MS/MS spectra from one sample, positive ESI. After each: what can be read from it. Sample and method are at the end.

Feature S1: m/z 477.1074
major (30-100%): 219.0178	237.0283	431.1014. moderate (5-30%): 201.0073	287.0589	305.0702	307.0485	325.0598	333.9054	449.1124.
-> Neutral losses: CO to 449.1124, CH2O2 to 431.1014. Ranked ion formulas (unconfirmed): C20H21N4O8S+ (score 0.25, explains 86%). RT = 277 s

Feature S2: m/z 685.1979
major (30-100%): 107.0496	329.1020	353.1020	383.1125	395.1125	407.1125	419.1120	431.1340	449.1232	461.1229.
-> Likely formula C30H36O18 ([M+H]+, ion C30H37O18+). This scan alone may not settle the call. RT = 277 s.
Peak formulas, by exact mass: m/z 107.0496 C7H7O+; m/z 329.1020 C18H17O6+; m/z 353.1020 C20H17O6+; m/z 383.1125 C21H19O7+; m/z 395.1125 C22H19O7+; m/z 431.1340 C22H23O9+

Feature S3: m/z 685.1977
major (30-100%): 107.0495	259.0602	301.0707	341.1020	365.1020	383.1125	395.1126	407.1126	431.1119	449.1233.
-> Likely formula C30H36O18 ([M+H]+, ion C30H37O18+). RT = 279 s.
Peak formulas, by exact mass: m/z 107.0495 C7H7O+; m/z 259.0602 C14H11O5+; m/z 301.0707 C16H13O6+; m/z 341.1020 C19H17O6+; m/z 365.1020 C21H17O6+; m/z 383.1125 C21H19O7+; m/z 395.1126 C22H19O7+
Chance of each structure for C30H36O18 [M+H]+: O=C(O)CC(=O)OCC1OC(c2c(O)c(C(=O)CCc3ccc(O)cc3)c(O)c(C3OC(CO)C(O)C(O)C3O)c2O)C(O)C(O)C1O (in silico) 0.11; other 0.89

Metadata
Species: Glycyrrhiza glabra
Mass spectrometer: Orbitrap Fusion
Setting: botanical garden, adult live plants
Material: stem
Title: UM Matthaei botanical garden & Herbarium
